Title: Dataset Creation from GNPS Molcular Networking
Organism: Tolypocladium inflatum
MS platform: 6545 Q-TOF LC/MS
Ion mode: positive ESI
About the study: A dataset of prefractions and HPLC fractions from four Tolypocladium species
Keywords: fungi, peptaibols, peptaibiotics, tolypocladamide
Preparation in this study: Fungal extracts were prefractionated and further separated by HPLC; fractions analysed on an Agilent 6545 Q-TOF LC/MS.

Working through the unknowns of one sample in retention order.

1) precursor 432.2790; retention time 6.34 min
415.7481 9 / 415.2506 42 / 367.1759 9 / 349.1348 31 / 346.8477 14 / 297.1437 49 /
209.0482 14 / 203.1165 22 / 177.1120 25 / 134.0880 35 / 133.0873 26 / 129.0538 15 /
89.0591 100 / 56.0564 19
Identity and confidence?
Tentative composition C18H42NO10+. This spectrum alone may not be enough to confirm it.

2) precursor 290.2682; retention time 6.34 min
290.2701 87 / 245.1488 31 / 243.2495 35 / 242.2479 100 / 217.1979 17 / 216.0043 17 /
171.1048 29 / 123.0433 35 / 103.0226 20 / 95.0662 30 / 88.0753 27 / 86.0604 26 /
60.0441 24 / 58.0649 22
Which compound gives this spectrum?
Tentative composition C16H36NO3+.

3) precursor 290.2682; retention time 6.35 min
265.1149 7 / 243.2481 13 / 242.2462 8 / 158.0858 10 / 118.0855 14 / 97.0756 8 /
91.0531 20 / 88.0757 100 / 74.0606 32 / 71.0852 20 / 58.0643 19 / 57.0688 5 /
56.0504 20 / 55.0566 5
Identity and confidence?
Ion formula C16H36NO3+; adduct and structure open. This scan alone may not settle the call.
Peak formulas, by exact mass: 118.0855 C5H12NO2+; 91.0531 C7H7+; 88.0757 C4H10NO+; 74.0606 C3H8NO+; 71.0852 C5H11+; 58.0643 C3H8N+; 57.0688 C4H9+; 56.0504 C3H6N+

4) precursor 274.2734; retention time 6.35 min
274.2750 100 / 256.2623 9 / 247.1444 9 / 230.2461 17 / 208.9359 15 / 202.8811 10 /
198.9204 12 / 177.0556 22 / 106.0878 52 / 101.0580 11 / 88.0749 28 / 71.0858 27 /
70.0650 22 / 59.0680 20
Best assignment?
Ion formula C16H36NO2+; adduct and structure open.

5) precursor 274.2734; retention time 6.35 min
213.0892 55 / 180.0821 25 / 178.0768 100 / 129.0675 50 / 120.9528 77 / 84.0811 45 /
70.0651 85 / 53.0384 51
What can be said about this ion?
Tentative composition C16H36NO2+. Some main peaks are unassigned, so the spectrum may be mixed.

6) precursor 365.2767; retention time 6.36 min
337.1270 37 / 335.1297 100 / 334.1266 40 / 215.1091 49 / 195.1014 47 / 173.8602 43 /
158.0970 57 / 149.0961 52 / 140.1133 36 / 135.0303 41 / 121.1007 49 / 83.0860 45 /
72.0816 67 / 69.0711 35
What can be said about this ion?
Ion formula C19H38N2NaO3+; adduct and structure open. This scan alone may not settle the call.

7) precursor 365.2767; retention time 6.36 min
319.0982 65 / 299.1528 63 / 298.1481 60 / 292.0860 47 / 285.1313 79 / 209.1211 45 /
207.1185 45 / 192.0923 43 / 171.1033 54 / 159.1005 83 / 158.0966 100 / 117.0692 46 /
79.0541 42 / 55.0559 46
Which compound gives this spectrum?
Ion formula C19H38N2NaO3+; adduct and structure open. This scan alone may not settle the call. Some main peaks are unassigned, so the spectrum may be mixed.

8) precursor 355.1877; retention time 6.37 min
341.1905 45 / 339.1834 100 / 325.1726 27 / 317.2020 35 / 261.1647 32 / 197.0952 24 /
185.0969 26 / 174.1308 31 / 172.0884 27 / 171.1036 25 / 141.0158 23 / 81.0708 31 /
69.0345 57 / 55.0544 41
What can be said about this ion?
Tentative composition C20H28NaO4+. This scan alone may not settle the call.

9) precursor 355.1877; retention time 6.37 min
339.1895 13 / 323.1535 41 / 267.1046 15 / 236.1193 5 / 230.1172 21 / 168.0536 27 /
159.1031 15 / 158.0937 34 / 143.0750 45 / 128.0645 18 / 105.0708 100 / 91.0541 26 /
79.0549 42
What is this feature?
Tentative composition C20H28NaO4+. This scan alone may not settle the call.

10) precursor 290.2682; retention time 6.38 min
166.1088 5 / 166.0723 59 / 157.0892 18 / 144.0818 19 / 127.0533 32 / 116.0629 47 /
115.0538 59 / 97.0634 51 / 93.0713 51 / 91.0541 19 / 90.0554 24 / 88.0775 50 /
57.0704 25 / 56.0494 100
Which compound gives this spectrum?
Ion formula C16H36NO3+; adduct and structure open. This scan alone may not settle the call.

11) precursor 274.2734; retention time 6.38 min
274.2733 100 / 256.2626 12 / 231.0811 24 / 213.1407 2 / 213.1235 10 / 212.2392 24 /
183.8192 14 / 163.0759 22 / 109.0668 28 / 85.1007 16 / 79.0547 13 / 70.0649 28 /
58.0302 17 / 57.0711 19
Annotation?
Tentative composition C16H36NO2+.

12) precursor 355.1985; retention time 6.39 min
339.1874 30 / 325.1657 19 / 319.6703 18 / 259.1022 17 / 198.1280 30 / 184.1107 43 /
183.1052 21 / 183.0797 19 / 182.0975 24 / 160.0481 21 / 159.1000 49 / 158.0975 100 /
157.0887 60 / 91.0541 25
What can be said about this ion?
Fragments with one fitting formula: 91.0541 C7H7+.

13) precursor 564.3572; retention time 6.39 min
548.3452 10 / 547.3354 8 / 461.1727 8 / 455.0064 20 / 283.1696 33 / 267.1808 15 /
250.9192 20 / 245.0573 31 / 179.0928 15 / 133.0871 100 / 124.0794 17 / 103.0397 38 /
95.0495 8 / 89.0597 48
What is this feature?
Tentative composition C24H54NO13+.

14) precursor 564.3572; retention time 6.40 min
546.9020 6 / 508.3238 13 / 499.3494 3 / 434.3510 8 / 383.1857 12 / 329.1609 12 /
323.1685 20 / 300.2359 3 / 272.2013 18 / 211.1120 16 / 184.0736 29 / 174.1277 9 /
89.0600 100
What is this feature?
Likely dodecaethylene glycol, OCCOCCOCCOCCOCCOCCOCCOCCOCCOCCOCCOCCO (C24H50O13, [M+NH4]+). This scan alone may not settle the call.
Possible structures for C24H50O13 [M+NH4]+ (probability): dodecaethylene glycol, OCCOCCOCCOCCOCCOCCOCCOCCOCCOCCOCCOCCO (78%); COC(COCCOCCOCCOCCOCCOCCOCCOCCOCCOCCO)OC (3%); none of these (19%)
Peak formulas, by exact mass: 272.2013 C18H26NO+; 211.1120 C15H15O+; 184.0736 C9H12O4+•; 174.1277 C12H16N+; 89.0600 C4H9O2+

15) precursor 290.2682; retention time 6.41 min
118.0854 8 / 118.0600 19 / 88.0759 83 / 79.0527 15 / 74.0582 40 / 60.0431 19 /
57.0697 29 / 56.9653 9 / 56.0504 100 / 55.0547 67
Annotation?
Tentative composition C16H36NO3+. This scan alone may not settle the call.

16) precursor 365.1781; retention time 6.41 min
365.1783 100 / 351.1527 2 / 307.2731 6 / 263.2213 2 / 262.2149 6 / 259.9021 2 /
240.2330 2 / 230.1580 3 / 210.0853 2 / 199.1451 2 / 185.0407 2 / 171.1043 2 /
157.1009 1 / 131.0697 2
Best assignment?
Fragments with one fitting formula: 157.1009 C12H13+, 131.0697 C6H11O3+.

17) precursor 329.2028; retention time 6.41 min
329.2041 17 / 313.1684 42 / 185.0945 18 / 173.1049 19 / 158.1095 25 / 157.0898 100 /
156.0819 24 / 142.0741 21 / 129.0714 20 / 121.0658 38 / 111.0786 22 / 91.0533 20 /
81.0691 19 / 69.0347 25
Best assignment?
Unassigned.

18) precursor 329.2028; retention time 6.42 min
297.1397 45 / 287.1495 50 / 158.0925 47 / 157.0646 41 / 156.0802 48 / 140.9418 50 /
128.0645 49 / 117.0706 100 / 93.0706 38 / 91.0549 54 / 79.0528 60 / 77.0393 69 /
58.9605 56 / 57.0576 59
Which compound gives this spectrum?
Fragments with one fitting formula: 156.0802 C11H10N+.

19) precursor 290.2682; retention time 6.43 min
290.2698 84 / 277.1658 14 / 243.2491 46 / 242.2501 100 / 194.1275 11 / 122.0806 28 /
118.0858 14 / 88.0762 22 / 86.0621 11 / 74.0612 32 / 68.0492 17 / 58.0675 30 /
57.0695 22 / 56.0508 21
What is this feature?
Ion formula C16H36NO3+; adduct and structure open. This scan alone may not settle the call.

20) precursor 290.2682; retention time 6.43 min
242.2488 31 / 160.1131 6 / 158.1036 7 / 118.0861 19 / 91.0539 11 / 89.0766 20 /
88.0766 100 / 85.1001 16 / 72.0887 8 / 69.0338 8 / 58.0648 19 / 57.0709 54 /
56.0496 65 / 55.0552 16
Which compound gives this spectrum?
Tentative composition C16H36NO3+. This scan alone may not settle the call.

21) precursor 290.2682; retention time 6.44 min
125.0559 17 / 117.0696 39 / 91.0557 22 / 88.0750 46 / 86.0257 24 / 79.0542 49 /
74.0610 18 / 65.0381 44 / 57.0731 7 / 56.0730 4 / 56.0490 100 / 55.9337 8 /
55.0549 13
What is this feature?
C16H36NO3+; most likely C16H35NO3 as [M+H]+. No structure assigned. Class: Organonitrogen compounds. This scan alone may not settle the call.
Possible structures for C16H35NO3 [M+H]+ (probability): N,N-bis(2-hydroxyethyl)dodecan-1-amine oxide, CCCCCCCCCCCC[N+]([O-])(CCO)CCO (44%); none of these (56%)
Peak formulas, by exact mass: 88.0750 C4H10NO+; 79.0542 C6H7+; 65.0381 C5H5+; 56.0490 C3H6N+; 55.0549 C4H7+

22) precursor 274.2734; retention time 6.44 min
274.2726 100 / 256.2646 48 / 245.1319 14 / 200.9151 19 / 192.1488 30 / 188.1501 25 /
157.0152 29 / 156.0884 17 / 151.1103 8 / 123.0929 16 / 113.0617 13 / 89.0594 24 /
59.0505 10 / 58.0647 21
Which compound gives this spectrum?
Tentative composition C16H36NO2+. This scan alone may not settle the call.

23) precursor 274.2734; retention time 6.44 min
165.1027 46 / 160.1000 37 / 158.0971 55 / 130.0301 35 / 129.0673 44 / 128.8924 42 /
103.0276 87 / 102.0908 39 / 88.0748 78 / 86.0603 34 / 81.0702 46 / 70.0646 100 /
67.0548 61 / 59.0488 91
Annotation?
Tentative composition C16H36NO2+.

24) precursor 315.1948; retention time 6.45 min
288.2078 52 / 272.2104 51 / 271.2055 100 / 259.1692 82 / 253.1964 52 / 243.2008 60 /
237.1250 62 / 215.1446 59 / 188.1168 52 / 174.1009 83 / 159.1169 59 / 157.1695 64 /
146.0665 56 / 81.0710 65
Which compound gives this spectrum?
Ion formula C20H27O3+; adduct and structure open.

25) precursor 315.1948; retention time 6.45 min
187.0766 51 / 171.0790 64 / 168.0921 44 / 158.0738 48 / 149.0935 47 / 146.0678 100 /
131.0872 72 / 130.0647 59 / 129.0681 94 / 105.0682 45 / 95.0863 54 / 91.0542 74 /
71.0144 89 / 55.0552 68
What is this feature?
Ion formula C20H27O3+; adduct and structure open.

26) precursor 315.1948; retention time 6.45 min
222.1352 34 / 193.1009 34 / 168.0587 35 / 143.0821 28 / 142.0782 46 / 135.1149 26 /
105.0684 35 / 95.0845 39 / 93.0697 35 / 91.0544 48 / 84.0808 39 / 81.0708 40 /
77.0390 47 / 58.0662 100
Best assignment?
Fragments with one fitting formula: 93.0697 C7H9+, 91.0544 C7H7+, 84.0808 C5H10N+.

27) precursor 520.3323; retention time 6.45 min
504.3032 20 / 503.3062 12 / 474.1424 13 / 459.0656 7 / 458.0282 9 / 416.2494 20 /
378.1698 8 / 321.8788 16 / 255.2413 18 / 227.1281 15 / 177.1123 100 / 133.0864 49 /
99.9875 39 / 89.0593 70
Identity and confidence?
Likely undecaethylene glycol, OCCOCCOCCOCCOCCOCCOCCOCCOCCOCCOCCO (C22H46O12, [M+NH4]+). Class: Organooxygen compounds.
Possible structures for C22H46O12 [M+NH4]+ (probability): undecaethylene glycol, OCCOCCOCCOCCOCCOCCOCCOCCOCCOCCOCCO (83%); none of these (17%)
Peak formulas, by exact mass: 503.3062 C22H47O12+; 416.2494 C17H38NO10+; 227.1281 C12H19O4+; 177.1123 C8H17O4+; 133.0864 C6H13O3+; 89.0593 C4H9O2+

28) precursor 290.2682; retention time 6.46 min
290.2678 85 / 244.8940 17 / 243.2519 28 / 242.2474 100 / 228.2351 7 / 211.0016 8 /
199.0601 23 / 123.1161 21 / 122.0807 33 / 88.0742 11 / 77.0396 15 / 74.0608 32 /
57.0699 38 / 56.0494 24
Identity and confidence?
Ion formula C16H36NO3+; adduct and structure open. This scan alone may not settle the call.
Peak formulas, by exact mass: 290.2678 C16H36NO3+ precursor; 242.2474 C15H32NO+; 123.1161 C9H15+; 122.0807 C4H12NO3+; 74.0608 C3H8NO+; 57.0699 C4H9+; 56.0494 C3H6N+

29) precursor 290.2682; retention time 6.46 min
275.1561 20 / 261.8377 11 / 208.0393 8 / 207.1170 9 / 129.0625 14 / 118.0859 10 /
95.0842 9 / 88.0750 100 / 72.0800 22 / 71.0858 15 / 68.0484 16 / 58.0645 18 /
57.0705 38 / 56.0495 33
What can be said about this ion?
Tentative composition C16H36NO3+.
Peak formulas, by exact mass: 118.0859 C5H12NO2+; 88.0750 C4H10NO+; 72.0800 C4H10N+; 71.0858 C5H11+; 68.0484 C4H6N+; 58.0645 C3H8N+; 57.0705 C4H9+; 56.0495 C3H6N+
